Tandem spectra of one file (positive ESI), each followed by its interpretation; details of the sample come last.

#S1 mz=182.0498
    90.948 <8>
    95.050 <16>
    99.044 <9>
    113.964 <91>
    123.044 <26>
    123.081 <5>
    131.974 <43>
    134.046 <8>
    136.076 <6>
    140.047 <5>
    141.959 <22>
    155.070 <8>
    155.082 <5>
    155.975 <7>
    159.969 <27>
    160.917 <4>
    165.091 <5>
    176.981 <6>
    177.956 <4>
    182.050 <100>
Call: Likely iron adduct ion: FeC7H14N2+. Elutes at 0.7 min.

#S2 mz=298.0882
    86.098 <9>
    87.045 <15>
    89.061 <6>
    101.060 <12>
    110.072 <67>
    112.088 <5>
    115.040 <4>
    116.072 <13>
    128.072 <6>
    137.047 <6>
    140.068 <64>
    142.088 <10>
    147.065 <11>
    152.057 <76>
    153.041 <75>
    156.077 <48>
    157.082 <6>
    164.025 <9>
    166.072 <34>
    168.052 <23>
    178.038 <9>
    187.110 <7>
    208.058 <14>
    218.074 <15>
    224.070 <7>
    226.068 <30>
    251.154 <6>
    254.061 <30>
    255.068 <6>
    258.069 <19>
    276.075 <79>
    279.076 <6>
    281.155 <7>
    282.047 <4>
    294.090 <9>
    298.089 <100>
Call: Low-mass fragments fit 87.045 C4H7O2+. No formula scored well. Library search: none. Elutes at 0.6 min.

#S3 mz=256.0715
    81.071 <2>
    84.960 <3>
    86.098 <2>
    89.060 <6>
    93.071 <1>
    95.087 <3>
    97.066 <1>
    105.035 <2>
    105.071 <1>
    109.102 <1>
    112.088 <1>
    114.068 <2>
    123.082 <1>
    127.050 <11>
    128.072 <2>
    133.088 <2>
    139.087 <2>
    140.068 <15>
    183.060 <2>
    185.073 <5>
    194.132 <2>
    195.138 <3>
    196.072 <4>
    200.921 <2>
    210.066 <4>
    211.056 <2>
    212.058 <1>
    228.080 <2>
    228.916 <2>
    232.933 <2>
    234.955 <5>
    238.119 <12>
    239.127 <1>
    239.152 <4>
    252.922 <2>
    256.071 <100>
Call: Neutral losses: CH2O2 to 210.066. Low-mass fragments fit 105.071 C8H9+, 97.066 C6H9O+, 93.071 C7H9+, 89.060 C4H9O2+, 81.071 C6H9+. Possible markers: 89.060 (polyethylene glycol unit). No formula scored well. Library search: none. Elutes at 0.7 min.

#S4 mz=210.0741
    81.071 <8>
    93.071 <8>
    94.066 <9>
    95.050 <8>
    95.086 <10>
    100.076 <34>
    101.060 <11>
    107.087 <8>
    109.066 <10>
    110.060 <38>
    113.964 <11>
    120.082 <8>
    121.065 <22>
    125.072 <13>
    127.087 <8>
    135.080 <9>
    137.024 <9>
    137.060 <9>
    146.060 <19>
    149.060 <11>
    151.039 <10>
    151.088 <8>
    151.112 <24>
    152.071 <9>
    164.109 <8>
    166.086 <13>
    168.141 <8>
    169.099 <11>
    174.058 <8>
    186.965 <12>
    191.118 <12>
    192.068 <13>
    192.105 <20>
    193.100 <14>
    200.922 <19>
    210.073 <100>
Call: Neutral losses: CO2 to 166.086. Low-mass fragments fit 94.066 C6H8N+. No formula scored well. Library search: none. Elutes at 0.6 min.

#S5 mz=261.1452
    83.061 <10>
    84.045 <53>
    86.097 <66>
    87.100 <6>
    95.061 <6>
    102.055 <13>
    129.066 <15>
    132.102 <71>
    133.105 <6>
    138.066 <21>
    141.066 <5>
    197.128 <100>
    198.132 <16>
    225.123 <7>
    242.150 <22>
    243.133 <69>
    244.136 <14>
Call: [M+H]+ of C11H20N2O5; a weak lead is Glu-Leu, CC(C)CC(NC(=O)C(N)CCC(=O)O)C(=O)O or something close to it. Elutes at 0.6 min.
Possible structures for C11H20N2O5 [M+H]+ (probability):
Glu-Leu, CC(C)CC(NC(=O)C(N)CCC(=O)O)C(=O)O: 0.41
not listed: 0.59
Peak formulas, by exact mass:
243.133 C11H19N2O4+
225.123 C11H17N2O3+
197.128 C10H17N2O2+
141.066 C6H9N2O2+
132.102 C6H14NO2+
129.066 C5H9N2O2+
102.055 C4H8NO2+
95.061 C5H7N2+
86.097 C5H12N+
84.045 C4H6NO+
83.061 C4H7N2+

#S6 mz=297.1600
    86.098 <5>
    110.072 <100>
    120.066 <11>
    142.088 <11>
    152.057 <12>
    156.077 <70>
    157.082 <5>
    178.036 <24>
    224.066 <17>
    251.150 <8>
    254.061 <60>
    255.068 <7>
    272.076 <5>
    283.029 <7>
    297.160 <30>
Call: Low-mass fragments fit 120.066 C4H10NO3+. No formula scored well. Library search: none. Elutes at 0.7 min.

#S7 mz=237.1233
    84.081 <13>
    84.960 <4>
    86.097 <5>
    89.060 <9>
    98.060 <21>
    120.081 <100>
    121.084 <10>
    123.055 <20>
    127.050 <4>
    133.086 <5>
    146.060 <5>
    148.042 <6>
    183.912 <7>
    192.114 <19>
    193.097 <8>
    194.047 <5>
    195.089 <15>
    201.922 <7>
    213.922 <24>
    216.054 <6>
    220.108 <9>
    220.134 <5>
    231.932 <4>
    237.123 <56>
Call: C12H17N2O3+; most likely C12H16N2O3 as [M+H]+. No structure assigned. Elutes at 0.6 min.
Peak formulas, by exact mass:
237.123 precursor
195.089 C10H13NO3+•
193.097 C10H13N2O2+
146.060 C9H8NO+
127.050 C5H7N2O2+
123.055 C6H7N2O+
120.081 C8H10N+
98.060 C5H8NO+
86.097 C5H12N+
84.081 C5H10N+

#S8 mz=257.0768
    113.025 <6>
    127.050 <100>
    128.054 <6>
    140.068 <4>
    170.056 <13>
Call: Low-mass fragments fit 127.050 C5H7N2O2+. Ranked ion formulas (unconfirmed): C10H13N2O6+ (48% of fragment height). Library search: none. Elutes at 0.6 min.

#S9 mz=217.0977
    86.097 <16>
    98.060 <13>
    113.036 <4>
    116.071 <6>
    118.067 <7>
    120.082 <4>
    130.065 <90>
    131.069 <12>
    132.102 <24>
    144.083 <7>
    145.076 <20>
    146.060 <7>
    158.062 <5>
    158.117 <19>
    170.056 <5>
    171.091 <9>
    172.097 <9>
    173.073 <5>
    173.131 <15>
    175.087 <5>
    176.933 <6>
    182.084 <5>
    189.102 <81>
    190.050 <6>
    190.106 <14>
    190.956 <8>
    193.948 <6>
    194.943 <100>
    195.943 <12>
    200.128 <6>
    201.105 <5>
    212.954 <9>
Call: Low-mass fragments fit 171.091 C11H11N2+, 145.076 C9H9N2+, 130.065 C9H8N+. Possible markers: 130.065 (indole methylene). No formula scored well. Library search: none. Elutes at 0.6 min.

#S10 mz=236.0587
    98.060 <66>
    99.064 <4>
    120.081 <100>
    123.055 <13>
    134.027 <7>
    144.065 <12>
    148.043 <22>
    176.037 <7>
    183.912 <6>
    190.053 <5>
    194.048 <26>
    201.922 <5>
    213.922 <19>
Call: C8H14NO5S+; most likely C8H13NO5S as [M+H]+. No structure assigned. Elutes at 0.6 min.
Peak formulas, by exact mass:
194.048 C6H12NO4S+
190.053 C7H12NO3S+
176.037 C6H10NO3S+
148.043 C5H10NO2S+
144.065 C6H10NO3+
134.027 C4H8NO2S+
120.081 C8H10N+
98.060 C5H8NO+

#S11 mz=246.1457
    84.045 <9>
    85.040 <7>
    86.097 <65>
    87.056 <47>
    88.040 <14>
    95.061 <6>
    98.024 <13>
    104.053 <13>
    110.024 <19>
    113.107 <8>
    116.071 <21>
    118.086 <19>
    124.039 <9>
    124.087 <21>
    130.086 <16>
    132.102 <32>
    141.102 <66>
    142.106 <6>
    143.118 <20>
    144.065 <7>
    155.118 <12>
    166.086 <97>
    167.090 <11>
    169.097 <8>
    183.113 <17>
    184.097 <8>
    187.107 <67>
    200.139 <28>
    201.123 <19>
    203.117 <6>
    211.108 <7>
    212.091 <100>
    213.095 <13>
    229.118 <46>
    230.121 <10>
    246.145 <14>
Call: Ion formula C10H20N3O4+; adduct and structure open. Elutes at 0.6 min.
Peak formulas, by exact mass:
246.145 precursor
229.118 C10H17N2O4+
211.108 C10H15N2O3+
201.123 C9H17N2O3+
200.139 C9H18N3O2+
187.107 C8H15N2O3+
184.097 C9H14NO3+
183.113 C9H15N2O2+
169.097 C8H13N2O2+
166.086 C9H12NO2+
155.118 C8H15N2O+
144.065 C6H10NO3+
143.118 C7H15N2O+
141.102 C7H13N2O+
132.102 C6H14NO2+
130.086 C6H12NO2+
124.087 C6H10N3+
124.039 C6H6NO2+
118.086 C5H12NO2+
116.071 C5H10NO2+
113.107 C6H13N2+
110.024 C5H4NO2+
98.024 C4H4NO2+
95.061 C5H7N2+
88.040 C3H6NO2+
87.056 C3H7N2O+
86.097 C5H12N+
85.040 C3H5N2O+
84.045 C4H6NO+

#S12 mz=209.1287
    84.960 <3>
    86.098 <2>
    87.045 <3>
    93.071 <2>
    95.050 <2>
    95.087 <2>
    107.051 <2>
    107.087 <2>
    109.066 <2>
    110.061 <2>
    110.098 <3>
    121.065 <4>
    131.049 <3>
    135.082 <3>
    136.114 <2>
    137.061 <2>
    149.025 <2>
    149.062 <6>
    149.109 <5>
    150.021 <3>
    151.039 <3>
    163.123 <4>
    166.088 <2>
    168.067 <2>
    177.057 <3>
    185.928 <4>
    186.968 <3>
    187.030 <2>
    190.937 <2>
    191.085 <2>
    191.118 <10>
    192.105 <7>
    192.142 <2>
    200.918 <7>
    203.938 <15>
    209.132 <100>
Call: Neutral losses: H2O to 191.118, CH2O2 to 163.123, C2H4O2 to 149.109. Low-mass fragments fit 163.123 C10H15N2+, 87.045 C4H7O2+. No formula scored well. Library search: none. Elutes at 0.7 min.

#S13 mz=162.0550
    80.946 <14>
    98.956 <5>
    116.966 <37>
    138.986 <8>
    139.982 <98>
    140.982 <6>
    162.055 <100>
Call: Best ion formula, uncertain: C9H8NO2+. This spectrum alone may not be enough to confirm it. Much of the strong signal is not assigned to this ion. Elutes at 0.7 min.

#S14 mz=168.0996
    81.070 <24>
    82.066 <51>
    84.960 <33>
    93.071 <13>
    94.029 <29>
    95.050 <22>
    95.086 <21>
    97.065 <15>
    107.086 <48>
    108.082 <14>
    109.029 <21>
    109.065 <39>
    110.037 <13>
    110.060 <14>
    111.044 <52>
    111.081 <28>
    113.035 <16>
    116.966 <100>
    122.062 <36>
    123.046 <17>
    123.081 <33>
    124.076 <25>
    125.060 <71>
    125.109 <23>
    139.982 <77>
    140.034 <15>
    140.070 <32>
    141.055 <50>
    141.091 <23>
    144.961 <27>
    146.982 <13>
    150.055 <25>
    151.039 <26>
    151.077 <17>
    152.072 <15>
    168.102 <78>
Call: No formula scored well. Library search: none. Elutes at 0.6 min.

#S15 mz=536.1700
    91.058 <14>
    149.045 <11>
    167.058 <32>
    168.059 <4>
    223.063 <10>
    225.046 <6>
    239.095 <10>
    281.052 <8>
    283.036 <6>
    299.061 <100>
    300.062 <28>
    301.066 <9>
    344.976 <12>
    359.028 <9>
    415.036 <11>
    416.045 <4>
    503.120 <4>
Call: Likely siloxane background ion. Elutes at 0.7 min.

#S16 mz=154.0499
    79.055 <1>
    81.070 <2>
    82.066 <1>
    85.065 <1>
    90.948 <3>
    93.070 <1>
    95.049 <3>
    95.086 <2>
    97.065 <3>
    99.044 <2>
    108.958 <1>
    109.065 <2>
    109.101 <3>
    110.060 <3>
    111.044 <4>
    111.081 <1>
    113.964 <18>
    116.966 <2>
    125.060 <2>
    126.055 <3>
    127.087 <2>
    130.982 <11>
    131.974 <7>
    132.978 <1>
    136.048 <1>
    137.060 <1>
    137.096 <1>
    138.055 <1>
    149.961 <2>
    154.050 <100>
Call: Neutral losses: CO to 126.055, HNCO to 111.044, CO2 to 110.060. Low-mass fragments fit 82.066 C5H8N+, 79.055 C6H7+. No formula scored well. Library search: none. Elutes at 0.6 min.

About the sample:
Species named by the depositors: Homo sapiens
Mass spectrometer: Q Exactive
Preparation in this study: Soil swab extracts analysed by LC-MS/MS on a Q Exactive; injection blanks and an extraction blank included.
This injection: material: soil beneath corpse left hip; setting: pine forest; treatment: corpse decomposition; health: post rupture; time: 10 days since placement
Project: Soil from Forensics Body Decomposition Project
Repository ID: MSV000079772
